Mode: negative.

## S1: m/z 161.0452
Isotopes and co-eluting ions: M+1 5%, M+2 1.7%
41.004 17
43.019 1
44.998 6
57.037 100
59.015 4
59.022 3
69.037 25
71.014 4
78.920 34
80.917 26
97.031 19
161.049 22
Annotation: Ion formula probably C6H9O5-. This scan alone may not settle the call. Some main peaks are unassigned, so the spectrum may be mixed. RT = 1.0 min Collision energy 30.

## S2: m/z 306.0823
43.019 26 C2H3O-
45.035 100 C2H5O-
89.024 81 C3H5O3-
97.028 3
113.024 2
116.927 4
117.019 27 C4H5O4-
143.036 3
161.045 6 C6H9O5-
Annotation: Ion formula probably C11H16NO9-. RT = 1.0 min Collision energy 30.

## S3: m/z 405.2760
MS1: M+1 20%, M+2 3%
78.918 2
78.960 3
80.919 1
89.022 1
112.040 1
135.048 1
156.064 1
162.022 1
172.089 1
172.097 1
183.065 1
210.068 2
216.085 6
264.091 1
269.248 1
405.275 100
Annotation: Ion formula probably C21H42O5P-. This scan alone may not settle the call. RT = 1.0 min Collision energy 30.

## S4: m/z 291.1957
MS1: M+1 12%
43.019 7 C2H3O-
45.035 22 C2H5O-
78.919 44
83.050 100 C5H7O-
89.030 10
125.060 12 C7H9O2-
135.121 13
141.044 26
163.143 28
163.154 49
181.125 44 C11H17O2-
189.125 30
193.121 15
229.195 100 C17H25- (loss of CH2O3)
233.068 33
273.192 18
Annotation: Ion formula probably C18H27O3-. This scan alone may not settle the call. RT = 1.0 min Collision energy 30.

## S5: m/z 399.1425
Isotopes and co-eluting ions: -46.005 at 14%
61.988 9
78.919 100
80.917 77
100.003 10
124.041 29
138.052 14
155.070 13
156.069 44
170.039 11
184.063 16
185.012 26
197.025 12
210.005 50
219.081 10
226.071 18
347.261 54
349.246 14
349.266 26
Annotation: Losses from the precursor: C6H12O6 to 219.081. Fragments with one fitting formula: 100.003 C3H2NO3-. RT = 1.0 min Collision energy 30.

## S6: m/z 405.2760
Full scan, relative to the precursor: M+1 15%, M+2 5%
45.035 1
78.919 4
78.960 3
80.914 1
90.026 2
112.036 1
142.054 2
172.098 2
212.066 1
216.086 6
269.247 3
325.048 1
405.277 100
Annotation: Ion formula probably C21H42O5P-. This scan alone may not settle the call. RT = 1.0 min Collision energy 30.

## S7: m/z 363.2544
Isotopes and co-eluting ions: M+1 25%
59.014 22 C2H3O2-
78.918 100
81.034 23 C5H5O-
97.028 35 C5H5O2-
135.082 34 C9H11O-
139.113 20 C9H15O-
153.094 24
155.108 38 C9H15O2-
161.133 16 C12H17-
167.109 42
176.114 16
179.144 40 C12H19O-
183.101 85 C10H15O3-
197.119 99 C11H17O3-
233.116 19 C14H17O3-
247.210 22
283.205 30 C20H27O- (loss of C2H8O3)
345.248 72
Annotation: Ion C22H35O4-, likely [M-H]- of C22H36O4; structure open. RT = 1.0 min Collision energy 30.

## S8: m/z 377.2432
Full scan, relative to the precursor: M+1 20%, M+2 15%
78.958 8 O3P-
80.915 2
80.963 1
126.057 2
127.056 2 C10H7-
134.979 1
143.036 1
155.068 1
177.132 1
296.703 1
341.217 1
377.246 100 C19H38O5P- (precursor)
Annotation: Ion C19H38O5P-, likely [M-H]- of C19H39O5P; structure open. This scan alone may not settle the call. RT = 1.0 min Collision energy 30.
Chance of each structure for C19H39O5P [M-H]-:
- CCCCCCCCCCCCCCCCOCC1COP(=O)(O)O1: 0.11
- none of these: 0.89

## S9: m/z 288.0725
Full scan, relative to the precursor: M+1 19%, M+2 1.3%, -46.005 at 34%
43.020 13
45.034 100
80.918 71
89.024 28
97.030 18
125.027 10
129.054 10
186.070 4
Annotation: Fragments with one fitting formula: 89.024 C3H5O3-, 45.034 C2H5O-, 43.020 C2H3O-. Often a marker: 89.024 (lactate); isomers are possible. RT = 1.0 min Collision energy 30.

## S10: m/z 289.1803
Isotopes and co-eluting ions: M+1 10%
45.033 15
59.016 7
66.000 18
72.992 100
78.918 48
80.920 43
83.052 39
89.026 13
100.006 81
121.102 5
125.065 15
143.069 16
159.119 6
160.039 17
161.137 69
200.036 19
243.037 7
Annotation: The ion is C18H25O3-. This scan alone may not settle the call. Some main peaks are unassigned, so the spectrum may be mixed. RT = 0.9 min Collision energy 30.

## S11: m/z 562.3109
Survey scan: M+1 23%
78.960 1 O3P-
152.995 2 C3H6O5P-
401.251 4
419.258 9
447.290 3
472.213 1
555.284 5
562.315 100 C27H49NO9P- (precursor)
Annotation: Ion C27H49NO9P-, likely [M-H]- of C27H50NO9P; structure open. RT = 1.0 min Collision energy 30.

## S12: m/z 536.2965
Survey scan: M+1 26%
78.958 2 O3P-
152.995 2 C3H6O5P-
156.065 1 C7H10NO3-
239.238 1 C16H31O-
375.229 4 C19H36O5P-
393.240 16 C19H38O6P-
421.272 1 C21H42O6P-
534.582 1
536.299 100 C25H47NO9P- (precursor)
Annotation: Ion C25H47NO9P-, likely [M-H]- of C25H48NO9P; structure open. RT = 1.0 min Collision energy 30.

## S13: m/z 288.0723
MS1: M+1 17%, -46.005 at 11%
43.019 16 C2H3O-
45.035 100 C2H5O-
80.921 8
89.025 35 C3H5O3-
97.029 9 C5H5O2-
98.036 3
117.021 8
125.023 11 C6H5O3-
Annotation: Ion formula probably C11H14NO8-. RT = 1.0 min Collision energy 30.

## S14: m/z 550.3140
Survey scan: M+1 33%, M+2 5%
78.921 1
78.960 1 O3P-
96.972 1
143.038 1
152.993 3
220.021 3 C3H11NO8P-
253.090 1
361.234 1
403.265 4
407.251 2
421.270 12 C21H42O6P-
435.277 2 C25H39O6-
462.292 1
522.291 1
550.316 100 C26H49NO9P- (precursor)
Annotation: Ion formula probably C26H49NO9P-. RT = 1.0 min Collision energy 30.

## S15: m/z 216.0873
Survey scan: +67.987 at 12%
41.004 26 C2HO-
42.000 7
44.999 21 CHO2-
45.038 100
68.051 51 C4H6N-
82.066 65 C5H8N-
84.082 28 C5H10N-
99.005 31
161.010 39
Annotation: Ion C9H14NO5-, likely [M-H]- of C9H15NO5; structure open. This scan alone may not settle the call. RT = 1.0 min Collision energy 30.

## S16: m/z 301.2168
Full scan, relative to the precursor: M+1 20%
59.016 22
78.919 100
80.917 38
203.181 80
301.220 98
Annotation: Ion formula probably C20H29O2-. RT = 1.0 min Collision energy 30.

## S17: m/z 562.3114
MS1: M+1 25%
78.960 2 O3P-
152.995 2 C3H6O5P-
212.053 1
296.061 1
401.249 5
419.257 13 C21H40O6P-
447.289 3 C23H44O6P-
550.315 3
560.539 1
562.317 100 C27H49NO9P- (precursor)
Annotation: Ion C27H49NO9P-, likely [M-H]- of C27H50NO9P; structure open. RT = 1.0 min Collision energy 30.

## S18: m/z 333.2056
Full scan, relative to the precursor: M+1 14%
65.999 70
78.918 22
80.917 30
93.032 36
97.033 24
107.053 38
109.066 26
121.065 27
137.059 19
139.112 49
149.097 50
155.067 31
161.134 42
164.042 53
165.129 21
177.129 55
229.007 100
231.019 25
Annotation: The ion is C20H29O4-. This scan alone may not settle the call. Some main peaks are unassigned, so the spectrum may be mixed. RT = 1.0 min Collision energy 30.

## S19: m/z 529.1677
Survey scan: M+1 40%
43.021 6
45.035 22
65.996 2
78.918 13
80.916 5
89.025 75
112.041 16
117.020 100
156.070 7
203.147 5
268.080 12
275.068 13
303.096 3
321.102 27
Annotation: Formula candidates: C22H29N2O13- (81% of fragment height). Fragments with one fitting formula: 112.041 C5H6NO2-, 45.035 C2H5O-. RT = 0.9 min Collision energy 30.

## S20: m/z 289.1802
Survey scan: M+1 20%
45.036 10 C2H5O-
72.993 100 C2HO3-
78.917 9
80.917 4
83.050 17 C5H7O-
85.029 6 C4H5O2-
89.023 5 C3H5O3-
97.071 6
99.082 6 C6H11O-
100.006 23
133.110 13
135.019 4
137.094 4
143.073 9
161.135 37
172.046 11
185.041 4
245.188 8 C17H25O- (loss of CO2)
Annotation: The ion is C18H25O3-. This scan alone may not settle the call. RT = 1.0 min Collision energy 30.

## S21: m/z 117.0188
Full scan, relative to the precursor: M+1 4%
41.006 8
43.020 82 C2H3O- (loss of C2H2O3)
45.036 22 C2H5O- (loss of C2O3)
83.930 1
99.927 100
Annotation: Ion C4H5O4-, likely [M-H]- of C4H6O4; structure open. RT = 1.0 min Collision energy 30.
Chance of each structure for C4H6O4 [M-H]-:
- 2-ethoxy-2-oxoacetic acid, CCOC(=O)C(=O)O: 0.36
- none of these: 0.64

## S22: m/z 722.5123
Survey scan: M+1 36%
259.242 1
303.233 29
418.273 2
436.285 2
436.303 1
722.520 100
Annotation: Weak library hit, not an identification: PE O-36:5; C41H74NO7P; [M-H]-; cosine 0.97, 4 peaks. Formula candidates: C41H73NO7P- (100% of fragment height). If right, neutral C41H74NO7P, [M-H]-. If C41H73NO7P-: assigned ions: 436.285 C21H43NO6P-, 418.273 C21H41NO5P-, 303.233 C20H31O2-. RT = 1.0 min Collision energy 30.

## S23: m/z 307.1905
43.020 14 C2H3O-
45.035 100 C2H5O-
46.040 15
61.988 3
89.024 54 C3H5O3-
90.028 14
97.029 5 C5H5O2-
98.033 3
117.020 12 C4H5O4-
118.022 8
143.036 9 C6H7O4-
144.039 3
162.047 5
163.113 3
165.093 3
181.123 4 C11H17O2-
205.060 3
231.083 2
Annotation: Ion formula probably C18H27O4-. The spectrum may be mixed. RT = 1.0 min Collision energy 30.

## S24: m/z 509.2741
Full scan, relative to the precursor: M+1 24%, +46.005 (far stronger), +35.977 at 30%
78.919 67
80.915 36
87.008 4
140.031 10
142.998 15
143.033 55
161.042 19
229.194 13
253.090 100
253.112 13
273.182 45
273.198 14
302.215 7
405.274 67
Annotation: Ion formula probably C27H41O9-. This scan alone may not settle the call. Some main peaks are unassigned, so the spectrum may be mixed. RT = 1.0 min Collision energy 30.

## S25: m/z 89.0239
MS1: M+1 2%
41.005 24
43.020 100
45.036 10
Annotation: Ion formula probably C3H5O3-. May be an in-source fragment. RT = 1.0 min Collision energy 30.

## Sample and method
MS platform: ABI Sciex 6600 TripleTOF
Sample: method: HILIC, negative mode; run type: pooled QC; sample source: holobiont; material: Holobiont; chromatography: HILIC; ACQUITY UPLC BEH Amide (100 x 2.1mm,1.7um)
Study: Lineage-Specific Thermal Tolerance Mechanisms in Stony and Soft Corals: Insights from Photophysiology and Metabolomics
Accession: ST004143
